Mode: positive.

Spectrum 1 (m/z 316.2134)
81.070,"3"
84.045,"2"
84.081,"6" [C5H10N+]
85.065,"5" [C5H9O+]
86.097,"6" [C5H12N+]
87.045,"12" [C4H7O2+]
99.045,"6" [C5H7O2+]
102.092,"4" [C5H12NO+]
115.039,"4" [C5H7O3+]
116.071,"5" [C5H10NO2+]
123.117,"6" [C9H15+]
139.039,"4" [C7H7O3+]
143.118,"3"
144.065,"2"
149.060,"3"
155.070,"3"
157.098,"3"
159.065,"21" [C7H11O4+]
175.097,"3"
176.092,"24" [C7H14NO4+]
185.092,"2"
214.144,"4" [C11H20NO3+]
216.123,"89" [C10H18NO4+]
217.127,"11"
219.134,"2"
274.126,"3"
300.105,"7"
316.212,"100" [precursor]
Tentatively COC(=O)CCC(=O)OCCN1C(C)(C)CC(O)CC1(C)C (C16H29NO5, [M+H]+). (p = 0.62). Retention time: 1.5 min.
Structure candidates for C16H29NO5 [M+H]+, most likely first: COC(=O)CCC(=O)OCCN1C(C)(C)CC(O)CC1(C)C: 0.62; C=C(CC(=O)OC)OOCCN1C(C)(C)CC(O)CC1(C)C: 0.06; COC(=O)CCC(=O)OCCN1C(C)(C)CCC(O)C1(C)C: 0.03; none of these: 0.29

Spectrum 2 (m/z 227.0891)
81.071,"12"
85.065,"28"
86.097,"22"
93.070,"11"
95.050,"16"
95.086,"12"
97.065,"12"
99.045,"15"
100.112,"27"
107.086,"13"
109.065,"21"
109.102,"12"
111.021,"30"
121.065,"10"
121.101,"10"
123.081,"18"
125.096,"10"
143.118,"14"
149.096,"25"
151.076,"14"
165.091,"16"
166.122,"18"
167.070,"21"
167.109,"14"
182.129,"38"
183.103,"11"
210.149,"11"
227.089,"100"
Fragments with one fitting formula: 125.096 C8H13O+, 99.045 C5H7O2+, 97.065 C6H9O+, 95.086 C7H11+, 85.065 C5H9O+, 81.071 C6H9+. No confident formula. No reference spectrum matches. Retention time: 1.5 min.

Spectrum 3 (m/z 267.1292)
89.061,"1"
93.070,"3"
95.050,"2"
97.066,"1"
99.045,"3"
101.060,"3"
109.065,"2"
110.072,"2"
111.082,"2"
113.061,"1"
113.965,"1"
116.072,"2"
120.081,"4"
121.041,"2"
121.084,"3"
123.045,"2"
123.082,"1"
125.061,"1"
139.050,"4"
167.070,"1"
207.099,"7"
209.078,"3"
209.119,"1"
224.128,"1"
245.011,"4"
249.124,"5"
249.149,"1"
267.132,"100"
Fragments with one fitting formula: 120.081 C8H10N+. Commonly read as 120.081 (phenylalanine immonium), though other structures fit. No confident formula. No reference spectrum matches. Retention time: 1.5 min.

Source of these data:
Organism listed for the study: Homo sapiens
MS platform: Q Exactive
Preparation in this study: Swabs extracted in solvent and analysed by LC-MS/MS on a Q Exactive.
Area: driver
Material: car surface swab
Project: MS Group 3 through 3
